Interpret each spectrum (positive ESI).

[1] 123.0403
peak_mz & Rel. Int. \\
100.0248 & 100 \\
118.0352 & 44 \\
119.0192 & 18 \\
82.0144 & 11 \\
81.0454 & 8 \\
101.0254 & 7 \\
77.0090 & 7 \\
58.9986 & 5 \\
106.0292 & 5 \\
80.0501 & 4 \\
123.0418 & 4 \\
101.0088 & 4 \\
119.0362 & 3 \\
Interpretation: Reads as magnesium adduct ion (MgC4H7N2O+). (p = 0.82). Eluted at 0.3 min.

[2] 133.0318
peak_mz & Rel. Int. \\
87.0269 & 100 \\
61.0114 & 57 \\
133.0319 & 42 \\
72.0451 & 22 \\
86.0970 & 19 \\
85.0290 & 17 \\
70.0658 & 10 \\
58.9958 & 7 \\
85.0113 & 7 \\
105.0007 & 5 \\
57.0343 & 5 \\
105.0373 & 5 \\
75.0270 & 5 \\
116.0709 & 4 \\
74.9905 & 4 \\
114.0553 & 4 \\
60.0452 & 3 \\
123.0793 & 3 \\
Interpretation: Precursor loses CH2O2 to 87.0269, CH4S to 85.0290. By mass alone: 85.0290 C4H5O2+, 72.0451 C3H6NO+. Eluted at 0.3 min.

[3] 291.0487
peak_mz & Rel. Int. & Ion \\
175.0018 & 100 & C5H4KN4O+ \\
184.0457 & 28 &  \\
291.0486 & 20 & C10H12KN4O4+ precursor \\
84.0814 & 19 & C5H10N+ \\
185.0472 & 9 &  \\
202.0561 & 8 &  \\
128.0710 & 8 & C6H10NO2+ \\
72.0814 & 6 & C4H10N+ \\
70.0659 & 6 & C4H8N+ \\
225.1237 & 5 &  \\
130.0862 & 5 &  \\
160.0454 & 5 &  \\
159.0281 & 4 &  \\
203.0577 & 3 &  \\
230.0510 & 3 &  \\
237.0871 & 3 &  \\
174.0389 & 3 &  \\
147.0141 & 3 &  \\
Interpretation: C10H12KN4O4+; most likely C10H12N4O4 as [M+K]+. No structure assigned. This ion alone may not settle the call. (p = 0.74). Eluted at 0.3 min.

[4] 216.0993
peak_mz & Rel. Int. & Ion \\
157.0261 & 100 & C8H6NaO2+ \\
84.9603 & 14 &  \\
216.0996 & 12 & C11H15NNaO2+ precursor \\
68.0016 & 4 &  \\
Interpretation: C11H15NNaO2+; most likely C11H15NO2 as [M+Na]+. No structure assigned. (p = 0.72). Eluted at 0.2 min.

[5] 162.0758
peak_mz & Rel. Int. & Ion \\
102.0635 & 100 &  \\
101.0602 & 93 & C5H9O2+ \\
60.0816 & 77 & C3H10N+ \\
84.0450 & 65 & C4H6NO+ \\
72.0451 & 49 & C3H6NO+ \\
162.0762 & 48 & C6H12NO4+ precursor \\
61.0849 & 36 &  \\
126.0915 & 35 &  \\
133.0347 & 34 &  \\
55.0551 & 32 & C4H7+ \\
144.0657 & 30 & C6H10NO3+ \\
97.0289 & 30 & C5H5O2+ \\
85.0290 & 24 & C4H5O2+ \\
98.0605 & 24 & C5H8NO+ \\
116.0709 & 22 & C5H10NO2+ \\
60.0452 & 22 & C2H6NO+ \\
56.0584 & 20 &  \\
96.0449 & 17 & C5H6NO+ \\
Interpretation: The ion is C6H12NO4+. (p = 1.00). Eluted at 0.3 min.
Possible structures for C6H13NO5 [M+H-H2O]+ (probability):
Glucosamine, NC1C(O)OC(CO)C(O)C1O (11%)
2-amino-6-(hydroxymethyl)oxane-3,4,5-triol, NC1OC(CO)C(O)C(O)C1O (9%)
3-amino-3-deoxy-glucopyranose, NC1C(O)C(O)OC(CO)C1O (4%)
other (76%)

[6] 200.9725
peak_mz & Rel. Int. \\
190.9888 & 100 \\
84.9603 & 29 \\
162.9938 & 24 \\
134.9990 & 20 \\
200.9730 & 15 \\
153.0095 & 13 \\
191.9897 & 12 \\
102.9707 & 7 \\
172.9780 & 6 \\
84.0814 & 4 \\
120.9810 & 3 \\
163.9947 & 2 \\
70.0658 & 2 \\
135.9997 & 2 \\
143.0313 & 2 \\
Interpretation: Reads as calcium adduct ion (CaC8H3NO3+). (p = 0.93). Eluted at 0.2 min.

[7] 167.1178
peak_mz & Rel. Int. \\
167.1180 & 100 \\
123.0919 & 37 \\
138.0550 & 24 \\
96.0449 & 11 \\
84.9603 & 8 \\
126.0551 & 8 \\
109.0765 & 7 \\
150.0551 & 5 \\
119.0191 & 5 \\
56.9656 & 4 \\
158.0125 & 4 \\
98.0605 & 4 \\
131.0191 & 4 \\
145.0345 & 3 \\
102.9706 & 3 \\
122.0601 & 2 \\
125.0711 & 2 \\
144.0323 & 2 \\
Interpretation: The ion is C9H15N2O+. Eluted at 0.3 min.

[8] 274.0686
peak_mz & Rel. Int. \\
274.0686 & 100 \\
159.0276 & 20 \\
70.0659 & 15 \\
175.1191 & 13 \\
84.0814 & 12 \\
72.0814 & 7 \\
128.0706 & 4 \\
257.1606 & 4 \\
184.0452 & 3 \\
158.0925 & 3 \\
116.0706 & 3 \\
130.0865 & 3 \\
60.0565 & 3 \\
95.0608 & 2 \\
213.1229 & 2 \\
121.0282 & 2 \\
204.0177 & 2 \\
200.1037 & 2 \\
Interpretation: Ion formula probably C9H17KNO6+. This ion alone may not settle the call. Eluted at 0.3 min.

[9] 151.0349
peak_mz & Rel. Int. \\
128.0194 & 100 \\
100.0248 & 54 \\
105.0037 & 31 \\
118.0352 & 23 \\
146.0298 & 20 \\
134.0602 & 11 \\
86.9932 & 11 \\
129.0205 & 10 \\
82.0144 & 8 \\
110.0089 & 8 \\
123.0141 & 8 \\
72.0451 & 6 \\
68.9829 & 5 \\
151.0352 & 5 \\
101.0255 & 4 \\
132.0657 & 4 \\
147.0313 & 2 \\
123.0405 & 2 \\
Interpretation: Reads as magnesium adduct ion (MgC5H7N2O2+). (p = 0.79). Eluted at 0.2 min.

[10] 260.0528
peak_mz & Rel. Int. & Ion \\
260.0530 & 100 & C8H15KNO6+ precursor \\
84.0814 & 43 & C5H10N+ \\
86.0971 & 24 & C5H12N+ \\
129.1025 & 20 &  \\
147.1129 & 20 &  \\
130.0866 & 17 & C6H12NO2+ \\
199.1079 & 11 &  \\
128.0706 & 10 & C6H10NO2+ \\
158.0123 & 8 &  \\
70.0657 & 7 & C4H8N+ \\
72.0813 & 5 & C4H10N+ \\
144.1019 & 5 &  \\
56.9656 & 5 &  \\
100.0759 & 4 & C5H10NO+ \\
250.9742 & 4 &  \\
184.0450 & 4 &  \\
176.0238 & 4 &  \\
84.0449 & 4 & C4H6NO+ \\
Interpretation: C8H15KNO6+; most likely C8H15NO6 as [M+K]+. No structure assigned. This ion alone may not settle the call. (p = 0.70). Eluted at 0.3 min.

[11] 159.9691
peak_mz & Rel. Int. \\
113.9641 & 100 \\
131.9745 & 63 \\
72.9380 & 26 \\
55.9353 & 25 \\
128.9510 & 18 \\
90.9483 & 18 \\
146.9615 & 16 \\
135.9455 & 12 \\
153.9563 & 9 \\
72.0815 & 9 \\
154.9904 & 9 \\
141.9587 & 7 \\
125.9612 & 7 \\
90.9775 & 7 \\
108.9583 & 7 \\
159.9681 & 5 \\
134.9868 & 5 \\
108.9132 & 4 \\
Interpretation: Reads as inorganic or metal-containing ion. (p = 0.80). Eluted at 0.2 min.

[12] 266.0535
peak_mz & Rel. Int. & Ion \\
122.0715 & 100 & C6H8N3+ \\
150.0775 & 68 &  \\
98.9759 & 41 &  \\
158.9965 & 35 & C6H4KN2O+ \\
177.0072 & 32 & C6H6KN2O2+ \\
134.0327 & 26 &  \\
116.9862 & 25 & C4H2KN2+ \\
162.9915 & 25 & C5H4KN2O2+ \\
144.0479 & 24 &  \\
266.0520 & 21 & C9H13KN3O4+ precursor \\
150.0067 & 21 & C4H5KN3O+ \\
70.0659 & 20 & C4H8N+ \\
144.9806 & 19 &  \\
248.1128 & 18 &  \\
116.0710 & 17 & C5H10NO2+ \\
134.9965 & 14 & C4H4KN2O+ \\
84.0814 & 11 & C5H10N+ \\
230.1022 & 9 &  \\
Interpretation: Tentatively Deoxycytidine, N=c1ccn(C2CC(O)C(CO)O2)c(O)n1 (C9H13N3O4, [M+K]+). This scan alone may not settle the call. (p = 0.55). Eluted at 0.3 min.
Possible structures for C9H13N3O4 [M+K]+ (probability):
Deoxycytidine, N=c1ccn(C2CC(O)C(CO)O2)c(O)n1 (55%)
other (45%)

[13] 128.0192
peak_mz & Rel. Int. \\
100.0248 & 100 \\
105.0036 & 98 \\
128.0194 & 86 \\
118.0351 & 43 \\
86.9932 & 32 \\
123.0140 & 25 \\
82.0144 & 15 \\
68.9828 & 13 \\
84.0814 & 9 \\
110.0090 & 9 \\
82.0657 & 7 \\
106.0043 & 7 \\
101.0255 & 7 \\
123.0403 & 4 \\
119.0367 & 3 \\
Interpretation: Reads as magnesium adduct ion (MgC3H6NO3+). (p = 0.73). Eluted at 0.2 min.

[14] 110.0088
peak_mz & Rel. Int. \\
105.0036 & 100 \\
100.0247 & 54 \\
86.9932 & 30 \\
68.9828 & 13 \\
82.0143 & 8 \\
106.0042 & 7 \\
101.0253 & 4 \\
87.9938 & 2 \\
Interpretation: Reads as magnesium adduct ion (MgC3H4NO2+). (p = 0.96). Eluted at 0.2 min.

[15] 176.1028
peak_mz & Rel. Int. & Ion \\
70.0658 & 100 & C4H8N+ \\
140.1070 & 95 &  \\
159.0764 & 86 & C6H11N2O3+ \\
113.0712 & 67 & C5H9N2O+ \\
101.0601 & 63 & C5H9O2+ \\
116.0709 & 37 & C5H10NO2+ \\
112.1124 & 34 &  \\
84.0449 & 31 & C4H6NO+ \\
158.1176 & 29 &  \\
60.0564 & 28 &  \\
58.0659 & 27 & C3H8N+ \\
157.0608 & 25 &  \\
76.0763 & 25 & C3H10NO+ \\
130.0500 & 25 & C5H8NO3+ \\
149.0121 & 24 &  \\
55.0550 & 21 & C4H7+ \\
115.0869 & 21 & C5H11N2O+ \\
111.0556 & 19 & C5H7N2O+ \\
Interpretation: [M+H]+ of C6H13N3O3, probably Citrulline, NC(=O)NCCCC(N)C(=O)O. (p = 0.86). Eluted at 0.3 min.
Possible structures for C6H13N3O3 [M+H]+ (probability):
Citrulline, NC(=O)NCCCC(N)C(=O)O (86%)
other (14%)

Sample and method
Organism: Rattus norvegicus
Instrument: Q Exactive
Treatment: control diet
Strain: Sprague Dawley
Extract: methanol-water methanol-water (1:1)
Latitude and longitude as deposited: 42.06 N, 87.67 W
Sleep: ad libitum
Time: time point 3
Method: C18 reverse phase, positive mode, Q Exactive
Material: feces
Title: ONR Primary - Stool and Plasma
Tags: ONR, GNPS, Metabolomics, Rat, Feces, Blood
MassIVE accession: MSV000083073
